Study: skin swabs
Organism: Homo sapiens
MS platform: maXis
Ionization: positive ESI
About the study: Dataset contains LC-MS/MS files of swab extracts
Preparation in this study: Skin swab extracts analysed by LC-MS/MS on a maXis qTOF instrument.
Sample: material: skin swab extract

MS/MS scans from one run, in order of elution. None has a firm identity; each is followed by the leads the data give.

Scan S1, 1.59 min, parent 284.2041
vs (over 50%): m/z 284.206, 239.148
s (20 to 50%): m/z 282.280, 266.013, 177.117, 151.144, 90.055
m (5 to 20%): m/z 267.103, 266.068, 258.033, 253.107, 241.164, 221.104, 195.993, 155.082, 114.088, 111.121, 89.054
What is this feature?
Mass differences fit C2H7N to 239.148. Tentative composition C12H30NO6+. A better scan would help confirm this.

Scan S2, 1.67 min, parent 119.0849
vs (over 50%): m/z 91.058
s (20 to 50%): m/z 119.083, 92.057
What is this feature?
The ion is C9H11+. A better scan would help confirm this.

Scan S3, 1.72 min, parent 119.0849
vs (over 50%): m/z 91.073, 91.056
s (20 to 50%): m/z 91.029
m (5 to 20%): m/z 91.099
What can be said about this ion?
Tentative composition C9H11+.

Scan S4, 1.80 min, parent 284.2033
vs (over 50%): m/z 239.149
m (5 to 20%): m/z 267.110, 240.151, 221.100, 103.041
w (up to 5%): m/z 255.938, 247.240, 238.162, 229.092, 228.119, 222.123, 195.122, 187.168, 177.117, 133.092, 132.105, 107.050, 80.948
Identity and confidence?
Ion C12H30NO6+, likely [M+NH4]+ of C12H26O6; structure open. Likely class: Organooxygen compounds. A better scan would help confirm this. Estimated probability 0.82.
Ranked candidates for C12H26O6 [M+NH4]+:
3,6,9,12,15-Pentaoxaheptadecan-1-ol, CCOCCOCCOCCOCCOCCO 44%
not listed 56%

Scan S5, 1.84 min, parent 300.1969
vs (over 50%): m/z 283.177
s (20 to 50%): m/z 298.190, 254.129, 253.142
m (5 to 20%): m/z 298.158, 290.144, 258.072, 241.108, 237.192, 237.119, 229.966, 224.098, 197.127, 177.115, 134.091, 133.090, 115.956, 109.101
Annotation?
Tentative composition C19H26NO2+. A better scan would help confirm this. Some main peaks are unassigned, so the spectrum may be mixed.

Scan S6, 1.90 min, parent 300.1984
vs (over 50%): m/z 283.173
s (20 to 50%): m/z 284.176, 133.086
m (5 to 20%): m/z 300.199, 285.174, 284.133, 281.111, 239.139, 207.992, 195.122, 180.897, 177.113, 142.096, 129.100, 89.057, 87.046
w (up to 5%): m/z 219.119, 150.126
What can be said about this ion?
Mass differences fit NH3 to 283.173. Tentative composition C19H26NO2+.

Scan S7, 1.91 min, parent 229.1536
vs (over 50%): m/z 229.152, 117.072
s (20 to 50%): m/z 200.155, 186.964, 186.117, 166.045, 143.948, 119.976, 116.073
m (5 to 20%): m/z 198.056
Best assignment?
The ion is C11H21N2O3+. A better scan would help confirm this.

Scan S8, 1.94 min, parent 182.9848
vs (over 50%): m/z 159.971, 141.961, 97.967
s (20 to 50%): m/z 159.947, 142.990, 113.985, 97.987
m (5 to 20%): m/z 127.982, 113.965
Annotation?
Likely iron adduct ion: FeC5H7N2O2+. Estimated probability 0.70.

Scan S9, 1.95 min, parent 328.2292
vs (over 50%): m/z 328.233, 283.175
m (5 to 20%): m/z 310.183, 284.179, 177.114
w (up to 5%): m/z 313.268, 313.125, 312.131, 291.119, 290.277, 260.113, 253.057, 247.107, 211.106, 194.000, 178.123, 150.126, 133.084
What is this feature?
Formula candidates: C18H34NO2S+ (score 0.11, explains 48%). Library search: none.

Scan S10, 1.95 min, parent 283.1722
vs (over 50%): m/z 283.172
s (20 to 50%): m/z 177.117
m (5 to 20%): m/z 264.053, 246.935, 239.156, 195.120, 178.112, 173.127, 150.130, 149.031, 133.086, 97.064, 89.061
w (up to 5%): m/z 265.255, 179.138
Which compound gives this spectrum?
Tentative composition C12H27O7+. A better scan would help confirm this.

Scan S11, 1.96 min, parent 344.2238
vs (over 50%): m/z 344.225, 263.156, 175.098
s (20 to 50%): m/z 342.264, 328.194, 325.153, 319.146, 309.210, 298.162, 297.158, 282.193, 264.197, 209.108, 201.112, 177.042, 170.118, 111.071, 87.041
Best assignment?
Tentative composition C14H34NO8+. A better scan would help confirm this.

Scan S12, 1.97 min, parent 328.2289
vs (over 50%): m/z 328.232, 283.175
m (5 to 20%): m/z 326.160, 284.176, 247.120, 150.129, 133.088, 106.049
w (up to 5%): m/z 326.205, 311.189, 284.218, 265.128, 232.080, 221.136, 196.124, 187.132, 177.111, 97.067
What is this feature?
By mass alone: 150.129 C10H16N+, 106.049 C3H8NO3+. No confident formula. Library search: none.

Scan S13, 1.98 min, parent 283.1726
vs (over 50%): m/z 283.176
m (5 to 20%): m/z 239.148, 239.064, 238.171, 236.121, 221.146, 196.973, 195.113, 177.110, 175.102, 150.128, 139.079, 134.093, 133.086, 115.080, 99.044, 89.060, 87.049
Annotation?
Tentative composition C12H27O7+. A better scan would help confirm this.

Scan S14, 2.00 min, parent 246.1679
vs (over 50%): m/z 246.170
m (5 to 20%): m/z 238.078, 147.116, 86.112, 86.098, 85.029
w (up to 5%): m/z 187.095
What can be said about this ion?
Mass differences fit C3H9N to 187.095. Tentative composition C12H24NO4+. A better scan would help confirm this. Estimated probability 0.84.

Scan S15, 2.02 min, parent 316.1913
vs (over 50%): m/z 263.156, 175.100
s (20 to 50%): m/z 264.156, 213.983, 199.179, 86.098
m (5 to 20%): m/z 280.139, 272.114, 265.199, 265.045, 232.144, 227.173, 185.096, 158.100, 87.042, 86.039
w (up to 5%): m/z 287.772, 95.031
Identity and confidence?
Tentative composition C19H26NO3+. A better scan would help confirm this. Some main peaks are unassigned, so the spectrum may be mixed.

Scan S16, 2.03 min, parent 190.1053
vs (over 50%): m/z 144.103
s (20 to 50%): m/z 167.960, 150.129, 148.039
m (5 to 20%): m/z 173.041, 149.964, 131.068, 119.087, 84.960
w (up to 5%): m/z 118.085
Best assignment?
The ion is C8H16NO4+. A better scan would help confirm this.

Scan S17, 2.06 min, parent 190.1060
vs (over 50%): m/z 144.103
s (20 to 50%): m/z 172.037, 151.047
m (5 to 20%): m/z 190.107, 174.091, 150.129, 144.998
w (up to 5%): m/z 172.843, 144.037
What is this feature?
Tentative composition C8H16NO4+. Likely class: Carboxylic acids and derivatives. Estimated probability 0.57.

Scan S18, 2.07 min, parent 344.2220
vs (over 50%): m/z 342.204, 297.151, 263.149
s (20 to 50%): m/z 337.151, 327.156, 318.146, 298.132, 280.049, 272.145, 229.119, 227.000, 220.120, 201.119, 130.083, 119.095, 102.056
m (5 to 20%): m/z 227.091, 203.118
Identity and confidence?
By mass alone: 102.056 C4H8NO2+. No confident formula. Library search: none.

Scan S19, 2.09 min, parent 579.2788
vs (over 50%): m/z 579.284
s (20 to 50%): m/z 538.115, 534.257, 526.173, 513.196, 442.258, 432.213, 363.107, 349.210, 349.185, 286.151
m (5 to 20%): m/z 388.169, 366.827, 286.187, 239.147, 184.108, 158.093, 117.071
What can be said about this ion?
Mass differences fit CH3NO to 534.257. No confident formula. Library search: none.

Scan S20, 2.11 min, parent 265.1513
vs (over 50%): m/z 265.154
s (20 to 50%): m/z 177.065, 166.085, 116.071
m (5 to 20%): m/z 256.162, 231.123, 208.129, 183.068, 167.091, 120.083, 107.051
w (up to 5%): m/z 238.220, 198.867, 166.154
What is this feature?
Ion C14H21N2O3+, likely [M+H]+ of C14H20N2O3; structure open. A better scan would help confirm this. Estimated probability 0.78.
Ranked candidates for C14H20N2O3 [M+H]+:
Phenylalanylvaline, CC(C)C(NC(=O)C(N)Cc1ccccc1)C(=O)O 27%
not listed 73%

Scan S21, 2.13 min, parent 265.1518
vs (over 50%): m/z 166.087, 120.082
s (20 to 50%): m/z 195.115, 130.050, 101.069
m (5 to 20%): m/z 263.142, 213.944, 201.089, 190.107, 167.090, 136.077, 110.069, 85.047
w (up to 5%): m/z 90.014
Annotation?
Ion C14H21N2O3+, likely [M+H]+ of C14H20N2O3; structure open. A better scan would help confirm this. Estimated probability 0.72.
Ranked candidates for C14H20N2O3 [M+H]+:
Phenylalanylvaline, CC(C)C(NC(=O)C(N)Cc1ccccc1)C(=O)O 27%
not listed 73%

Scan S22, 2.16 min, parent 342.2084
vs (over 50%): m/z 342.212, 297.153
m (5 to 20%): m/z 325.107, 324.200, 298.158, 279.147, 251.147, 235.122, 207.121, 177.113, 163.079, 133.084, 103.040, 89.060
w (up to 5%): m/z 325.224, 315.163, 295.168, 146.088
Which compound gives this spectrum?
Mass differences fit H2O to 324.200, C2H7N to 297.153, C3H9NO2 to 251.147. By mass alone: 89.060 C4H9O2+. No confident formula. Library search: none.

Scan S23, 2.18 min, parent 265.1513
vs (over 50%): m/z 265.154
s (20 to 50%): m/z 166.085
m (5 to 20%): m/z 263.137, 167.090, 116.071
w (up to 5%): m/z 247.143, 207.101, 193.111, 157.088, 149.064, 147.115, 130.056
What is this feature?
Tentative composition C14H21N2O3+. A better scan would help confirm this. Estimated probability 0.62.
Ranked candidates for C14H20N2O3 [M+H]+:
Phenylalanylvaline, CC(C)C(NC(=O)C(N)Cc1ccccc1)C(=O)O 21%
not listed 79%

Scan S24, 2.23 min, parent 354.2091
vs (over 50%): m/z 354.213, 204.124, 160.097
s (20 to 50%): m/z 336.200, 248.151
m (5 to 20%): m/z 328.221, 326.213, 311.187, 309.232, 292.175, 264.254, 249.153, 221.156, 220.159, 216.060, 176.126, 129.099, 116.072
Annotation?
Mass differences fit H2O to 336.200, CO to 326.213. Ion C15H32NO8+, likely [M+H]+ of C15H31NO8; structure open. A better scan would help confirm this. Estimated probability 0.87.

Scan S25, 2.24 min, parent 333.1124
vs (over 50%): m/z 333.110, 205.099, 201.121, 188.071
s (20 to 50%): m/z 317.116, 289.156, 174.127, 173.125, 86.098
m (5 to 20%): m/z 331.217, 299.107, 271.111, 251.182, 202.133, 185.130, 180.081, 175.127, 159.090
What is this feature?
By mass alone: 86.098 C5H12N+. No confident formula. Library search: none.
